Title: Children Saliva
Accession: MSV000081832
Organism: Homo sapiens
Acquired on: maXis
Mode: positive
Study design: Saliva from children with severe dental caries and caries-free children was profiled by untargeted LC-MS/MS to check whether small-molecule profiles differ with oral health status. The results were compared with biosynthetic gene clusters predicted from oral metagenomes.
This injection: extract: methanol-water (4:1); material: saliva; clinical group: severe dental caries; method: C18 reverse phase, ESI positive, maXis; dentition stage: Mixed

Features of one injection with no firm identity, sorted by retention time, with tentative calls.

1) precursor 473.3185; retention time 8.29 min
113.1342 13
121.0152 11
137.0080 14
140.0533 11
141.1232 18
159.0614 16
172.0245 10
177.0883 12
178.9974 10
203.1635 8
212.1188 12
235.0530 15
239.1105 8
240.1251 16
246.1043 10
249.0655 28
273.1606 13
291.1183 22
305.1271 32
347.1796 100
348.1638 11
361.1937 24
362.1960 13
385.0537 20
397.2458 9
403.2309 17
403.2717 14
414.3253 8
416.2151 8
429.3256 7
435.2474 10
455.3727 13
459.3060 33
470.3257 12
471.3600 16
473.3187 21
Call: Ion formula C29H46O3P+; adduct and structure open. This scan alone may not settle the call.

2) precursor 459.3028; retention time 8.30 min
235.0503 66 C12H12O3P+
236.0541 12
291.1143 56 C16H20O3P+
292.1144 15
332.1415 3
347.1775 100 C20H28O3P+
347.2449 2
348.1790 33
388.2063 4
403.2388 72 C24H36O3P+
404.2429 25
405.2394 3
444.2708 2
459.3028 66 precursor
Call: Ion C28H44O3P+, likely [M+H]+ of C28H43O3P; structure open. (p = 0.89).
Possible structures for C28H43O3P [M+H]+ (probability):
  bis(2,4-ditert-butylphenyl) hydrogen phosphite, CC(C)(C)c1ccc(OP(O)Oc2ccc(C(C)(C)C)cc2C(C)(C)C)c(C(C)(C)C)c1, p=0.49
  bis(3,5-ditert-butylphenyl) hydrogen phosphite, CC(C)(C)c1cc(OP(O)Oc2cc(C(C)(C)C)cc(C(C)(C)C)c2)cc(C(C)(C)C)c1, p=0.03
  bis(3,4-ditert-butylphenyl) hydrogen phosphite, CC(C)(C)c1ccc(OP(O)Oc2ccc(C(C)(C)C)c(C(C)(C)C)c2)cc1C(C)(C)C, p=0.03
  other, p=0.45

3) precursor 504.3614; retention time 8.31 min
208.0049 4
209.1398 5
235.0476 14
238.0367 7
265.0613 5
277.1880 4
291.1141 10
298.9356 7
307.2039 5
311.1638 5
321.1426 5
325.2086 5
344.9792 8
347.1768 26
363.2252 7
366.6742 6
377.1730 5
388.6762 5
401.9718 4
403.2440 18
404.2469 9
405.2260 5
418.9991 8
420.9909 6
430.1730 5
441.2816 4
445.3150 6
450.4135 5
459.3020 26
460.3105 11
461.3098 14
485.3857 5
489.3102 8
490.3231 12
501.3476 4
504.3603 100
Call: Ion formula probably C32H46N3O2+. This scan alone may not settle the call.

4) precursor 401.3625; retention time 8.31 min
91.0512 10
95.0838 10
99.1200 7
99.1371 6
109.1002 7 C8H13+
117.0913 43 C6H13O2+
135.1036 10
137.1363 10
199.1442 4
206.1903 9
233.7822 4
239.2262 6
267.2651 18
277.1799 7
326.9389 11
330.3033 9
339.3465 8
348.2866 6
359.2112 8
367.3390 5
383.3498 100 C24H47O3+
384.3351 16
385.3097 10
385.3368 8
394.6908 6
399.2921 15
399.3450 8
Call: Tentatively the lipid MG 21:0 (C24H48O4, [M+H]+). (p = 0.57)

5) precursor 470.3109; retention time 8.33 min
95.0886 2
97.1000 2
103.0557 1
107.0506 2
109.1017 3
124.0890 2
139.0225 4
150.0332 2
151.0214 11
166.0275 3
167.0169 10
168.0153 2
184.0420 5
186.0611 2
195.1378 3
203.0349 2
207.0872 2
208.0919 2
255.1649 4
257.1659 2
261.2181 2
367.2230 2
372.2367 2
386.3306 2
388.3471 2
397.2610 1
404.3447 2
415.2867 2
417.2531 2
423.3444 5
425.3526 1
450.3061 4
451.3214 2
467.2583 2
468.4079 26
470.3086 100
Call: Losses from the precursor: HF to 450.3061. Fragments with one fitting formula: 109.1017 C8H13+, 97.1000 C7H13+.

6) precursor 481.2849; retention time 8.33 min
109.1013 3
135.0810 3
181.0851 2
191.1416 2
193.1565 3
195.1377 82 C12H19O2+
196.1402 9
237.1490 4
255.1589 47 C15H22NNaO+•
256.1637 9
423.3472 100
424.3495 27
481.2891 10
Call: Ion formula probably C30H38N2NaO2+. This ion alone may not settle the call. (p = 0.71)

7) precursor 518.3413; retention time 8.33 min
94.0655 9
95.0620 31
95.0800 16
97.0735 10
98.0623 9
98.0753 19
195.1419 11
230.2071 9
235.0457 43
239.1529 9
250.1126 7
255.1484 9
291.1154 43 C16H20O3P+
292.1196 20
293.1317 10 C16H22O3P+
342.0045 7
347.1780 59 C20H28O3P+
348.1792 36
349.1918 10 C20H30O3P+
403.2440 38
405.2399 9
419.3503 8
436.4308 6
459.3025 100 C28H44O3P+
460.3028 24
481.2844 8
481.3234 7
485.4464 10
487.3637 12
502.2910 10
503.3958 7
515.3323 19
516.3367 10
516.3939 7
516.4577 8
516.5411 7
Call: Ion formula probably C30H49NO4P+. (p = 0.74)

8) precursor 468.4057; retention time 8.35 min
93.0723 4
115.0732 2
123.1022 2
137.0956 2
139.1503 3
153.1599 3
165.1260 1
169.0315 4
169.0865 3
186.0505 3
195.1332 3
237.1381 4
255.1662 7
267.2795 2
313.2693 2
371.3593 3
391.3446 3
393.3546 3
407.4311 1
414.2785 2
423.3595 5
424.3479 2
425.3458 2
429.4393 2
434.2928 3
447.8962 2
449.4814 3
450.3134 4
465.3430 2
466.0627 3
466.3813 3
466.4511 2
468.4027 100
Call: Ion formula probably C28H54NO4+. This scan alone may not settle the call.
